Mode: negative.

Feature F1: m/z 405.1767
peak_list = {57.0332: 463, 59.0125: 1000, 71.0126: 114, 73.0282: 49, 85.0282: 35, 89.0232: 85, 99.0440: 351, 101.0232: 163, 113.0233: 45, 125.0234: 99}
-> Best ion formula, uncertain: C18H29O10-. The call may need more than this one scan. CE 27.5.

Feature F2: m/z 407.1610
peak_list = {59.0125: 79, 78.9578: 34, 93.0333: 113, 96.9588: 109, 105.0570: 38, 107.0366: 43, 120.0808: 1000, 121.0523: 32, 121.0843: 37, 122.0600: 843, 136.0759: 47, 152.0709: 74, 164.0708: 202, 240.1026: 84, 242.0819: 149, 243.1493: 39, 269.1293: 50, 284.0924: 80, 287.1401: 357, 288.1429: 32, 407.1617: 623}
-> Best ion formula, uncertain: C23H23N2O5-. CE 27.5.

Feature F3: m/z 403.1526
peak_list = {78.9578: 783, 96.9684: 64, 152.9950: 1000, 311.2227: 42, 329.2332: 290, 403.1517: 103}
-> Likely formula C18H29O8P ([M-H]-, ion C18H28O8P-). CE 27.5.

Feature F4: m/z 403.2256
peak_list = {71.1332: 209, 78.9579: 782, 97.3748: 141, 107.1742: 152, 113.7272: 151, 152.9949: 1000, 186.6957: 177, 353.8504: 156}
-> Best ion formula, uncertain: C20H36O6P-. CE 27.5.

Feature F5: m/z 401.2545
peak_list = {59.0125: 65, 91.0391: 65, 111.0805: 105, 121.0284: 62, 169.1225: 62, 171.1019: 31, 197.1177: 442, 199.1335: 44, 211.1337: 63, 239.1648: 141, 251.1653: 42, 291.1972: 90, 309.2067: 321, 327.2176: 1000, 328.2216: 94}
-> Ion formula C21H37O7-; adduct and structure open. CE 27.5.

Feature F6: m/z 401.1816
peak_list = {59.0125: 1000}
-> Ion formula C19H29O9-; adduct and structure open. CE 27.5.

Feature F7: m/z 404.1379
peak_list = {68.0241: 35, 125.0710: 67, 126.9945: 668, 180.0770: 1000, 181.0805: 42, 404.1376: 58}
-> Likely formula C20H24ClN3O4 ([M-H]-, ion C20H23ClN3O4-). CE 27.5.

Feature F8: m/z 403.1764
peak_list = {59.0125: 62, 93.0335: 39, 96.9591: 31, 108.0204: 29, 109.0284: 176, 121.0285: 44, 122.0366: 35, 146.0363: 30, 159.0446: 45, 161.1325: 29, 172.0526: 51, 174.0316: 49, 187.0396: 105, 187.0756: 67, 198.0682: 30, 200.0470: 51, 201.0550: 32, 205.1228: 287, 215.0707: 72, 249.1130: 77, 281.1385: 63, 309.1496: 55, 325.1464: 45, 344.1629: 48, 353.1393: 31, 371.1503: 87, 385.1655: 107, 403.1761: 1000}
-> Losses from the precursor: CH4O to 371.1503. Low-mass fragments fit 122.0366 C5H4N3O-, 108.0204 C4H2N3O-. CE 27.5.

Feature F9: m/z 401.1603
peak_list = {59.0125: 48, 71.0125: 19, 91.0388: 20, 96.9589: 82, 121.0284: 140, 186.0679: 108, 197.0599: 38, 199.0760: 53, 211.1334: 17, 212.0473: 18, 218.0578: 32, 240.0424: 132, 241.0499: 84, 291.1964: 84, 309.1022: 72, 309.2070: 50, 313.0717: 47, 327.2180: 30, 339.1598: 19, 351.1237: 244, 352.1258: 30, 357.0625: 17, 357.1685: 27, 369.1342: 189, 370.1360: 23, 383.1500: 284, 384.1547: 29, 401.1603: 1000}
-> Losses from the precursor: H2O to 383.1500, CH4O to 369.1342. CE 27.5.

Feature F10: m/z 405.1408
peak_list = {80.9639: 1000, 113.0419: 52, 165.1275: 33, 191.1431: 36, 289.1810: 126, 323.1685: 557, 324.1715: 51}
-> Best ion formula, uncertain: C18H29O6S2-. CE 27.5.

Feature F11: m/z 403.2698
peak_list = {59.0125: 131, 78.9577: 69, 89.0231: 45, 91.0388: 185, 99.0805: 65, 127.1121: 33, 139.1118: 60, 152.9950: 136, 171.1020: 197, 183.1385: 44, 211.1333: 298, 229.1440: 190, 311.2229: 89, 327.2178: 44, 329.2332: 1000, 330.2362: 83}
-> Candidate ion formulas, none certain: C21H39O7- (score 0.34, explains 26%). CE 27.5.

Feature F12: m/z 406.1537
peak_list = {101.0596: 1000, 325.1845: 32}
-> Candidate ion formulas, none certain: C20H25ClN3O4- (score 0.09, explains 70%). CE 27.5.

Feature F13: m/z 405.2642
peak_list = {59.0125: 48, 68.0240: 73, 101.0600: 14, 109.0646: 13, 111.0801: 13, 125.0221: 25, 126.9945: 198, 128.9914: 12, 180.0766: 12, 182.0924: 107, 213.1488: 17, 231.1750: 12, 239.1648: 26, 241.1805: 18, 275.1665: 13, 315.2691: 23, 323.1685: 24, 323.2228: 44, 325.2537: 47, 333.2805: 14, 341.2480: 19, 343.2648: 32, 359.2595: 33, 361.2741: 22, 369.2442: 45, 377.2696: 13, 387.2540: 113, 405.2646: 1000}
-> Ion formula C24H37O5-; adduct and structure open. CE 27.5.

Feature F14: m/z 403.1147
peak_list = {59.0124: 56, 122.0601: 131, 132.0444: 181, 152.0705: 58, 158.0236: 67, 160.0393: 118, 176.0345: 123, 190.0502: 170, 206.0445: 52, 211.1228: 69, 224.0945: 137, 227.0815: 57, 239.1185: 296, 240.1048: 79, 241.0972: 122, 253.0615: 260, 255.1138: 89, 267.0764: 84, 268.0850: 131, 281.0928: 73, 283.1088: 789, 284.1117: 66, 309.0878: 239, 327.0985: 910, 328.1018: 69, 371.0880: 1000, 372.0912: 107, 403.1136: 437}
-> Likely formula C19H20N2O8 ([M-H]-, ion C19H19N2O8-). CE 27.5.

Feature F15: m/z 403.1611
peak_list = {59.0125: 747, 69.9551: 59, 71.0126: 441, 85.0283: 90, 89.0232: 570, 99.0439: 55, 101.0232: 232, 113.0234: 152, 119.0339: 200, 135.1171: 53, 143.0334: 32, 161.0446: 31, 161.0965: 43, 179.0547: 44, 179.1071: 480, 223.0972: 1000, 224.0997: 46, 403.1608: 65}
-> Candidate ion formulas, none certain: C20H24FN4O2S- (score 0.88, explains 92%). Top candidate: [M-H]- of C20H25FN4O2S. Under C20H24FN4O2S-: main product ions: 223.0972 C13H16FS-, 119.0339 C5H8FS-. CE 27.5.

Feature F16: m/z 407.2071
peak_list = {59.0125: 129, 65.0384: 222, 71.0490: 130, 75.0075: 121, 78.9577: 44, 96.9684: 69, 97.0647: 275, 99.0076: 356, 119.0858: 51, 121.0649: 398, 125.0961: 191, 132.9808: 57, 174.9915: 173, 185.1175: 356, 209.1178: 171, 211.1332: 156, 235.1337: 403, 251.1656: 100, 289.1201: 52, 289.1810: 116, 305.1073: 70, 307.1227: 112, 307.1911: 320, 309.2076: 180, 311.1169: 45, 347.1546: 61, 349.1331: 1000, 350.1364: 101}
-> Likely formula C22H32O7 ([M-H]-, ion C22H31O7-). CE 27.5.

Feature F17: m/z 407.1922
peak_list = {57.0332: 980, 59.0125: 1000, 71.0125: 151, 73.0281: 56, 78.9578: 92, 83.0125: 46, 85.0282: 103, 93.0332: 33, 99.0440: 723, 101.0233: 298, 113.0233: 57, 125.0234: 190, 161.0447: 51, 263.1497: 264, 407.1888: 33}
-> Best ion formula, uncertain: C18H31O10-. The call may need more than this one scan. CE 27.5.

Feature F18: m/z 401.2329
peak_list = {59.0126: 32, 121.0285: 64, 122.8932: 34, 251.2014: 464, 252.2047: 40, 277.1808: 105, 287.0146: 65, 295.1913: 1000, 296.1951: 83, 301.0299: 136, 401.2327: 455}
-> Best ion formula, uncertain: C24H33O5-. CE 27.5.

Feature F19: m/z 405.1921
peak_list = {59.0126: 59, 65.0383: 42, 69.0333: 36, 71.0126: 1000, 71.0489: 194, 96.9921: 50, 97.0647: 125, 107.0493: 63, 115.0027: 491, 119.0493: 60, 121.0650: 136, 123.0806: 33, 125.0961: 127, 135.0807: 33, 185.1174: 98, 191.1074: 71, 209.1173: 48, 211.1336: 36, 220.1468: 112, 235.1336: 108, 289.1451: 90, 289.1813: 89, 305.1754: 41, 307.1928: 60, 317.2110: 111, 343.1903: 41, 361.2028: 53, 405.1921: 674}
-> Best ion formula, uncertain: C22H29O7-. CE 27.5.

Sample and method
Organism listed for the study: Cucurbita moschata
Instrument: Q Exactive
Data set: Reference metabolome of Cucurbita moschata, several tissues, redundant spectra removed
